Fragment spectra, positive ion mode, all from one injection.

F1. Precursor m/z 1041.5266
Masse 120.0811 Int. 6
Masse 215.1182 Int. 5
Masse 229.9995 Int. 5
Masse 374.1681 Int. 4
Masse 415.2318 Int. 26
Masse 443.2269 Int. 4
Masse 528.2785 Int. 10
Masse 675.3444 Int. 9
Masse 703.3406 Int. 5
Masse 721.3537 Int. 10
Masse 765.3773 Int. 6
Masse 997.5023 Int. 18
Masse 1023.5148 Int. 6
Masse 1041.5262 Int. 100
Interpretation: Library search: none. No confident formula. Small ions: 120.0811 C8H10N+. Often a marker: 120.0811 (phenylalanine immonium); isomers are possible. Observed at 564 s.

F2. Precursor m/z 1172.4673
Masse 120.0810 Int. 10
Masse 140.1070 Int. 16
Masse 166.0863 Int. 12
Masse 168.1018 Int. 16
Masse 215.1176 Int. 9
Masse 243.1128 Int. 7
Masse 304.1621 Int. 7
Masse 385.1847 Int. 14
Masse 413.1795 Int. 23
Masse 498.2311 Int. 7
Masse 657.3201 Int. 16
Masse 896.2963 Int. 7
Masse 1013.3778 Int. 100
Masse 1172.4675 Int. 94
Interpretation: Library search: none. No confident formula. Small ions: 140.1070 C8H14NO+, 120.0810 C8H10N+. Observed at 587 s.

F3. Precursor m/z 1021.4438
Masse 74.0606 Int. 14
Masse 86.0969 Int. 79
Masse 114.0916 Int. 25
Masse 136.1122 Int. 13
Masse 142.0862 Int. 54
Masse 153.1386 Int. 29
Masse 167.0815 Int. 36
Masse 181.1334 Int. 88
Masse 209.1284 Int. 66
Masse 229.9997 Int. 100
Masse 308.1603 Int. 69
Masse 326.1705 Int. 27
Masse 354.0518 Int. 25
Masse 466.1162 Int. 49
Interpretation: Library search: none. No confident formula. Small ions: 167.0815 C8H11N2O2+, 153.1386 C9H17N2+, 142.0862 C7H12NO2+, 136.1122 C9H14N+, 114.0916 C6H12NO+, 86.0969 C5H12N+, 74.0606 C3H8NO+. Often a marker: 86.0969 (leucine or isoleucine immonium); isomers are possible. Observed at 567 s.

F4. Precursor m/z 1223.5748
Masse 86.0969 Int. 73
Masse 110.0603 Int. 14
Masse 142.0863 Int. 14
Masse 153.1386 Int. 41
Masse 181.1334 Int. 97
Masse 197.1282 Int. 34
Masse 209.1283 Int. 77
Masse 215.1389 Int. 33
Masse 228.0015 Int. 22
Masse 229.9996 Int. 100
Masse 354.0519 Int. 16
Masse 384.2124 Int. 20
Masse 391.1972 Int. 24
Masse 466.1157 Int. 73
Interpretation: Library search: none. No confident formula. Small ions: 153.1386 C9H17N2+, 142.0863 C7H12NO2+, 110.0603 C6H8NO+, 86.0969 C5H12N+. Often a marker: 86.0969 (leucine or isoleucine immonium); isomers are possible. Observed at 587 s.

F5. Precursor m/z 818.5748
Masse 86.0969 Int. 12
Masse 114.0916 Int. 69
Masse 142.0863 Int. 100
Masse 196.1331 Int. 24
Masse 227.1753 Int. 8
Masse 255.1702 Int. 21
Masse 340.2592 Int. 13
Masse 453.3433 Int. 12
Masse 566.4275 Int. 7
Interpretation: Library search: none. No confident formula. Small ions: 142.0863 C7H12NO2+, 114.0916 C6H12NO+, 86.0969 C5H12N+. Observed at 569 s.

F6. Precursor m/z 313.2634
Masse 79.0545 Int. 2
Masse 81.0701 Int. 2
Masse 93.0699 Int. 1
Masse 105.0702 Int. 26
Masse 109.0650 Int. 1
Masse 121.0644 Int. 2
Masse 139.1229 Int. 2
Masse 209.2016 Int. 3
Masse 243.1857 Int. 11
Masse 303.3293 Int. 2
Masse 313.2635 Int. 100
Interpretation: Tentative composition C21H33N2+. Observed at 580 s.
Peaks: 313.2635 C21H33N2+ (precursor); 243.1857 C16H23N2+ loss of C5H10; 209.2016 C13H25N2+; 139.1229 C8H15N2+; 105.0702 C8H9+; 93.0699 C7H9+; 81.0701 C6H9+; 79.0545 C6H7+

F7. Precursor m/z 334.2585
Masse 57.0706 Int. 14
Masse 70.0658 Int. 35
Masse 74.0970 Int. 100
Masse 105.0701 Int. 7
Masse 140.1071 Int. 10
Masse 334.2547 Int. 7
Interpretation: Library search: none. Ranked ion formulas (unconfirmed): C17H36NO5+, score 0.81. If C17H36NO5+: fragments: 105.0701 C8H9+, 57.0706 C4H9+. Observed at 580 s.

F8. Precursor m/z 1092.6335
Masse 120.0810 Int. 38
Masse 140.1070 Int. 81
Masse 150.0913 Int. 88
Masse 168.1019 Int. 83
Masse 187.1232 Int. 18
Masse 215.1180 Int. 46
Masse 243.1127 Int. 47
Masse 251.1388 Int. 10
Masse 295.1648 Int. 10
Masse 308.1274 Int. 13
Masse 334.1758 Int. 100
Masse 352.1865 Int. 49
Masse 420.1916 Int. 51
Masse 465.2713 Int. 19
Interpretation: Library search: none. No confident formula. Small ions: 150.0913 C9H12NO+, 140.1070 C8H14NO+, 120.0810 C8H10N+. Often a marker: 120.0810 (phenylalanine immonium); isomers are possible. Observed at 564 s.

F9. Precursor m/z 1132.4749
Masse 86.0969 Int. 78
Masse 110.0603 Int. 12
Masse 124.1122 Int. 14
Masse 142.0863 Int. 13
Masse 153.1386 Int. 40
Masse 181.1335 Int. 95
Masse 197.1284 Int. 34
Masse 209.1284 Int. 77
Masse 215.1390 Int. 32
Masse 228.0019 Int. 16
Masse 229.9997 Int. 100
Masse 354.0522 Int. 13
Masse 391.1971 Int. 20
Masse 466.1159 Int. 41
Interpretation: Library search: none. No confident formula. Small ions: 153.1386 C9H17N2+, 142.0863 C7H12NO2+, 124.1122 C8H14N+, 110.0603 C6H8NO+, 86.0969 C5H12N+. Often a marker: 86.0969 (leucine or isoleucine immonium); isomers are possible. Observed at 586 s.

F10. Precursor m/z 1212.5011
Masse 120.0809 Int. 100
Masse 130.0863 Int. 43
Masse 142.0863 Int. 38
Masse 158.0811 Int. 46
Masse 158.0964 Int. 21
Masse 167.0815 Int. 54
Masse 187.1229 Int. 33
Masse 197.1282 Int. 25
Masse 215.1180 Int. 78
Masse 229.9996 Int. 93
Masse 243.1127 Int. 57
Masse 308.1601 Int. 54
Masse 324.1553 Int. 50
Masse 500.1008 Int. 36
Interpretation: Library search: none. No confident formula. Small ions: 167.0815 C8H11N2O2+, 158.0964 C11H12N+, 158.0811 C7H12NO3+, 142.0863 C7H12NO2+, 130.0863 C6H12NO2+, 120.0809 C8H10N+. Often a marker: 120.0809 (phenylalanine immonium); isomers are possible. Observed at 583 s.

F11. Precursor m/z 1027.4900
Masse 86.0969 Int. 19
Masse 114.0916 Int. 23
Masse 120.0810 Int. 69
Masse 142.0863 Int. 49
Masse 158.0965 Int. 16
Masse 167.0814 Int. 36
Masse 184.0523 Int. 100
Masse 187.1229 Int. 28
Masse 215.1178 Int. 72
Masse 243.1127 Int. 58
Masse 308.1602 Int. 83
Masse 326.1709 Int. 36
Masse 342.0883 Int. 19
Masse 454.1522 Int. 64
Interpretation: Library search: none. No confident formula. Small ions: 158.0965 C11H12N+, 142.0863 C7H12NO2+, 120.0810 C8H10N+, 114.0916 C6H12NO+, 86.0969 C5H12N+. Often a marker: 120.0810 (phenylalanine immonium), 86.0969 (leucine or isoleucine immonium); isomers are possible. Observed at 573 s.

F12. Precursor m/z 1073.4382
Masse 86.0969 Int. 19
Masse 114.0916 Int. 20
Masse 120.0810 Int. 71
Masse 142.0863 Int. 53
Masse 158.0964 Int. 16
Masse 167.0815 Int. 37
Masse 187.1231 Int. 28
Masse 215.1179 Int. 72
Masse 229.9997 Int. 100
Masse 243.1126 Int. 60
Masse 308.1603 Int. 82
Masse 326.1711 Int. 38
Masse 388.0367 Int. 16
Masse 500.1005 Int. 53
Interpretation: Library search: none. No confident formula. Small ions: 167.0815 C8H11N2O2+, 158.0964 C11H12N+, 142.0863 C7H12NO2+, 120.0810 C8H10N+, 114.0916 C6H12NO+, 86.0969 C5H12N+. Often a marker: 120.0810 (phenylalanine immonium), 86.0969 (leucine or isoleucine immonium); isomers are possible. Observed at 582 s.

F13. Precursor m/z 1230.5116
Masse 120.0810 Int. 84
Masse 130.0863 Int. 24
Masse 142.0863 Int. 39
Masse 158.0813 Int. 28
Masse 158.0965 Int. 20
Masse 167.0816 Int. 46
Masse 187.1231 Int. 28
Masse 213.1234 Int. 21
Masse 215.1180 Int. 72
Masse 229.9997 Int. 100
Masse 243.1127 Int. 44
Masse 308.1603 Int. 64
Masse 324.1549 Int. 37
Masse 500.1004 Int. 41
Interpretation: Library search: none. No confident formula. Small ions: 167.0816 C8H11N2O2+, 158.0965 C11H12N+, 158.0813 C7H12NO3+, 142.0863 C7H12NO2+, 130.0863 C6H12NO2+, 120.0810 C8H10N+. Often a marker: 120.0810 (phenylalanine immonium); isomers are possible. Observed at 585 s.

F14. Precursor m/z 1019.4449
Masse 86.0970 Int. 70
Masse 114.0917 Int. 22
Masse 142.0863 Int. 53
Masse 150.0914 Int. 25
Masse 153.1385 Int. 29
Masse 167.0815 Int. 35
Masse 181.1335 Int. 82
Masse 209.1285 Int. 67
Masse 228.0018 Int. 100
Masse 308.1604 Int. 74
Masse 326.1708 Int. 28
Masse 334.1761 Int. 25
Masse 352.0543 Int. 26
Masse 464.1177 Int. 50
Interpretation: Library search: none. No confident formula. Small ions: 167.0815 C8H11N2O2+, 150.0914 C9H12NO+, 142.0863 C7H12NO2+, 114.0917 C6H12NO+, 86.0970 C5H12N+. Often a marker: 86.0970 (leucine or isoleucine immonium); isomers are possible. Observed at 570 s.

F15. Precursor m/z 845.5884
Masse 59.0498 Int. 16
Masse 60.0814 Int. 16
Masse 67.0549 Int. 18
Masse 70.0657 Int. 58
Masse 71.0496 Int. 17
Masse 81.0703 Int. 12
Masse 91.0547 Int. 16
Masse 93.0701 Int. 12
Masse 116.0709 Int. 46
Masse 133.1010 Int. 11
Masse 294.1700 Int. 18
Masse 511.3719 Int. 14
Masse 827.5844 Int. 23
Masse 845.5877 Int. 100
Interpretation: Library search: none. No confident formula. Small ions: 116.0709 C5H10NO2+, 93.0701 C7H9+, 91.0547 C7H7+, 81.0703 C6H9+, 71.0496 C4H7O+, 70.0657 C4H8N+, 60.0814 C3H10N+, 59.0498 C3H7O+. Often a marker: 91.0547 (benzyl or tropylium), 70.0657 (proline immonium); isomers are possible. Observed at 569 s.

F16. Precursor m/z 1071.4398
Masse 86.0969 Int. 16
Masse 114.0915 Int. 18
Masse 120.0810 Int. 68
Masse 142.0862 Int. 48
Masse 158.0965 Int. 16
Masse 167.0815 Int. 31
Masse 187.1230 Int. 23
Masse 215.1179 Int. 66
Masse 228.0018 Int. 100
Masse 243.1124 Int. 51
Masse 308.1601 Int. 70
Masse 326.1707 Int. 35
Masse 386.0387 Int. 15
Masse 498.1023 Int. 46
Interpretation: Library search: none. No confident formula. Small ions: 167.0815 C8H11N2O2+, 158.0965 C11H12N+, 142.0862 C7H12NO2+, 120.0810 C8H10N+, 114.0915 C6H12NO+, 86.0969 C5H12N+. Often a marker: 120.0810 (phenylalanine immonium), 86.0969 (leucine or isoleucine immonium); isomers are possible. Observed at 576 s.

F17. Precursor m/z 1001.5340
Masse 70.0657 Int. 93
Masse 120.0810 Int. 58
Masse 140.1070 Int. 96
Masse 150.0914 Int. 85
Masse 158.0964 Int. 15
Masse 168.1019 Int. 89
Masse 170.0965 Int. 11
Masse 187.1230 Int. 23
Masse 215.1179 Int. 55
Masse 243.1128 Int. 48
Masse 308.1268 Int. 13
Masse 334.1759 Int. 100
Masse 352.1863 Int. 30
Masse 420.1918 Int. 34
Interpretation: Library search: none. No confident formula. Small ions: 170.0965 C12H12N+, 158.0964 C11H12N+, 150.0914 C9H12NO+, 140.1070 C8H14NO+, 120.0810 C8H10N+, 70.0657 C4H8N+. Often a marker: 120.0810 (phenylalanine immonium), 70.0657 (proline immonium); isomers are possible. Observed at 564 s.

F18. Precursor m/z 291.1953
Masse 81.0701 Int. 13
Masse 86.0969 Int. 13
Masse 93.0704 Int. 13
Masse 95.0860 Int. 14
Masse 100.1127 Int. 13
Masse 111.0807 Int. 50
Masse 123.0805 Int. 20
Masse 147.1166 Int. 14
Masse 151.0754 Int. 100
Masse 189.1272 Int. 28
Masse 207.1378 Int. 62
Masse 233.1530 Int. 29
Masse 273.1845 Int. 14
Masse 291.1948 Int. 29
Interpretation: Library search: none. No confident formula. Losses from the precursor: H2O to 273.1845. Small ions: 123.0805 C8H11O+, 111.0807 C7H11O+, 100.1127 C6H14N+, 95.0860 C7H11+, 93.0704 C7H9+, 86.0969 C5H12N+, 81.0701 C6H9+. Observed at 566 s.

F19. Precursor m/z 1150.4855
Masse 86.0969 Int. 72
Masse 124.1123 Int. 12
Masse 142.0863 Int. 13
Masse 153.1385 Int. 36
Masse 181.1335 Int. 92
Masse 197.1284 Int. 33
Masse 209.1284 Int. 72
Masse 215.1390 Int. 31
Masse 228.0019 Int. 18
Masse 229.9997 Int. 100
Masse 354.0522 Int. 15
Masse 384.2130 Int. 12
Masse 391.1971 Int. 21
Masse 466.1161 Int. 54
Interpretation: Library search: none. No confident formula. Small ions: 153.1385 C9H17N2+, 142.0863 C7H12NO2+, 124.1123 C8H14N+, 86.0969 C5H12N+. Often a marker: 86.0969 (leucine or isoleucine immonium); isomers are possible. Observed at 586 s.

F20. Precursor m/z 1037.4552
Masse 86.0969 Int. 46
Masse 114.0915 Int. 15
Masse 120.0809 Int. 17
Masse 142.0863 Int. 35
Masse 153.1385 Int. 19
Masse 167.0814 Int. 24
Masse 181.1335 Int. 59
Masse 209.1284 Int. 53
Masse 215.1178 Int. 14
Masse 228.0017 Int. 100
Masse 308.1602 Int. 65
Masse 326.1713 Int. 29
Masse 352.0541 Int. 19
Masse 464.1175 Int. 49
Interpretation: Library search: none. No confident formula. Small ions: 167.0814 C8H11N2O2+, 142.0863 C7H12NO2+, 120.0809 C8H10N+, 114.0915 C6H12NO+, 86.0969 C5H12N+. Often a marker: 120.0809 (phenylalanine immonium), 86.0969 (leucine or isoleucine immonium); isomers are possible. Observed at 568 s.

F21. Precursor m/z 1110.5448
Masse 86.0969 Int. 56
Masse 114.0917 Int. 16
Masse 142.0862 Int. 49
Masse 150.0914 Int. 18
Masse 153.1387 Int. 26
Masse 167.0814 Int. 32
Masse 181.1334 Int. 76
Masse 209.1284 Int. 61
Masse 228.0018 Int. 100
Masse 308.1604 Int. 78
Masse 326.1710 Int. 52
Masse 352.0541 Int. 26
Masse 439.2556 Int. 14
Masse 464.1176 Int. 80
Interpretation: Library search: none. No confident formula. Small ions: 153.1387 C9H17N2+, 150.0914 C9H12NO+, 142.0862 C7H12NO2+, 114.0917 C6H12NO+, 86.0969 C5H12N+. Often a marker: 86.0969 (leucine or isoleucine immonium); isomers are possible. Observed at 566 s.

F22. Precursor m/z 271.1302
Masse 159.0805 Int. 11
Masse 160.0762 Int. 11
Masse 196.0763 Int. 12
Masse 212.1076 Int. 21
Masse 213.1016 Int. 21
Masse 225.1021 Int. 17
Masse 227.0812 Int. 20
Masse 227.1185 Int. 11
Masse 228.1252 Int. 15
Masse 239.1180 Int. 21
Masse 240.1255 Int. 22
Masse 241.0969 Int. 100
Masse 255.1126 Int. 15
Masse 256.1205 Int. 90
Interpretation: Composition C15H20NaO3+; not identified further. Another ion of the same compound would help confirm this. Much of the strong signal is not assigned to this ion. Observed at 586 s.

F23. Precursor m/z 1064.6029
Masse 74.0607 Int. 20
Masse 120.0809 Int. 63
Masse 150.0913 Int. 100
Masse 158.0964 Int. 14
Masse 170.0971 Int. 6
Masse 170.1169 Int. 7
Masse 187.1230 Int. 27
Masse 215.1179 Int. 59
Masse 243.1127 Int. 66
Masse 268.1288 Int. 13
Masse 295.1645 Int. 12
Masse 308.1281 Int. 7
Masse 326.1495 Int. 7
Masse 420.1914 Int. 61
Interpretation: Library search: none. No confident formula. Small ions: 170.0971 C12H12N+, 158.0964 C11H12N+, 150.0913 C9H12NO+, 120.0809 C8H10N+, 74.0607 C3H8NO+. Often a marker: 120.0809 (phenylalanine immonium); isomers are possible. Observed at 571 s.

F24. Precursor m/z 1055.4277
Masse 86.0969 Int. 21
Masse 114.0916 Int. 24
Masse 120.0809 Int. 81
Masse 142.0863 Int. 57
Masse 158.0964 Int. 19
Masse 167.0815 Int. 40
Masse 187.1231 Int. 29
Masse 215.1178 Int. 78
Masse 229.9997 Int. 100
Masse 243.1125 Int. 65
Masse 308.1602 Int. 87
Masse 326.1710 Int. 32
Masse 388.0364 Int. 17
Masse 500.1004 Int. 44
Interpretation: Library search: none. No confident formula. Small ions: 167.0815 C8H11N2O2+, 158.0964 C11H12N+, 142.0863 C7H12NO2+, 120.0809 C8H10N+, 114.0916 C6H12NO+, 86.0969 C5H12N+. Often a marker: 120.0809 (phenylalanine immonium), 86.0969 (leucine or isoleucine immonium); isomers are possible. Observed at 580 s.

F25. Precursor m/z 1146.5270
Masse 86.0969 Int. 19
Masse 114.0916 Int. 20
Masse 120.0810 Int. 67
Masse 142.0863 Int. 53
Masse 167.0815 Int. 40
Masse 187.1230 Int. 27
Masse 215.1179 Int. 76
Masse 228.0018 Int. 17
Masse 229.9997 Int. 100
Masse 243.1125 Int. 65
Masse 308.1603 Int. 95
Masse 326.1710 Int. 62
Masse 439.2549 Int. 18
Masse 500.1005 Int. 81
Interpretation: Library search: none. No confident formula. Small ions: 167.0815 C8H11N2O2+, 142.0863 C7H12NO2+, 120.0810 C8H10N+, 114.0916 C6H12NO+, 86.0969 C5H12N+. Often a marker: 120.0810 (phenylalanine immonium), 86.0969 (leucine or isoleucine immonium); isomers are possible. Observed at 579 s.

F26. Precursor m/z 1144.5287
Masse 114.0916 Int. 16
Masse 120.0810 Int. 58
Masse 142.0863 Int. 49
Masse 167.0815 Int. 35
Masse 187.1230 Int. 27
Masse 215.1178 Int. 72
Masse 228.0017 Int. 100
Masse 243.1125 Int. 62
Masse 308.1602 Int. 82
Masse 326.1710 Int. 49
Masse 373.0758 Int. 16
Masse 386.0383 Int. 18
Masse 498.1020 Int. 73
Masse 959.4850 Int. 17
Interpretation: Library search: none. No confident formula. Small ions: 167.0815 C8H11N2O2+, 142.0863 C7H12NO2+, 120.0810 C8H10N+, 114.0916 C6H12NO+. Often a marker: 120.0810 (phenylalanine immonium); isomers are possible. Observed at 580 s.

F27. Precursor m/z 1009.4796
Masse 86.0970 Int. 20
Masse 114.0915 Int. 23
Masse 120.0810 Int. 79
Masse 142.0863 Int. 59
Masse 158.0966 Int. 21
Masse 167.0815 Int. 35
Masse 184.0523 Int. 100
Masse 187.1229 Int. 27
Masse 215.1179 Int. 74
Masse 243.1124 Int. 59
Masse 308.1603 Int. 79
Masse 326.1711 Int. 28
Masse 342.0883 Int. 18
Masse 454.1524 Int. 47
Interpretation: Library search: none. No confident formula. Small ions: 167.0815 C8H11N2O2+, 158.0966 C11H12N+, 142.0863 C7H12NO2+, 120.0810 C8H10N+, 114.0915 C6H12NO+, 86.0970 C5H12N+. Often a marker: 120.0810 (phenylalanine immonium), 86.0970 (leucine or isoleucine immonium); isomers are possible. Observed at 574 s.

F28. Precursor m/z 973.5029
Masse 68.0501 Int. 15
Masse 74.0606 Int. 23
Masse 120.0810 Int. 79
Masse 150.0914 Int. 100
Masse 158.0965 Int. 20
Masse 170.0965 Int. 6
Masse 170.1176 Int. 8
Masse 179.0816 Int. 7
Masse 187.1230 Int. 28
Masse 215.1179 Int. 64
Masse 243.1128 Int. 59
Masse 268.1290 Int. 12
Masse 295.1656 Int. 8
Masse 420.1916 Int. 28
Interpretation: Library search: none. No confident formula. Small ions: 170.1176 C9H16NO2+, 170.0965 C12H12N+, 158.0965 C11H12N+, 150.0914 C9H12NO+, 120.0810 C8H10N+, 74.0606 C3H8NO+, 68.0501 C4H6N+. Often a marker: 120.0810 (phenylalanine immonium); isomers are possible. Observed at 570 s.

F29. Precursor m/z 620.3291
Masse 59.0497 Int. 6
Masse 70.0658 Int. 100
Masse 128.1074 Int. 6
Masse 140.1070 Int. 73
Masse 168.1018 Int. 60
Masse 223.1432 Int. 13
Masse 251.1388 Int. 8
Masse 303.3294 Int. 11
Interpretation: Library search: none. No confident formula. Small ions: 140.1070 C8H14NO+, 128.1074 C7H14NO+, 70.0658 C4H8N+, 59.0497 C3H7O+. Often a marker: 70.0658 (proline immonium); isomers are possible. Observed at 581 s.

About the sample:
Organism: Rivularia sp.
MS platform: Q Exactive HF
Material: cyanobacterial biofilm crude extract
Project: Native Metabolomics - Chymotrypsin Binding Validation Experiments
Keywords: Native Metabolomics, Protease Binder, Protein-Metabolite Interaction
Accession: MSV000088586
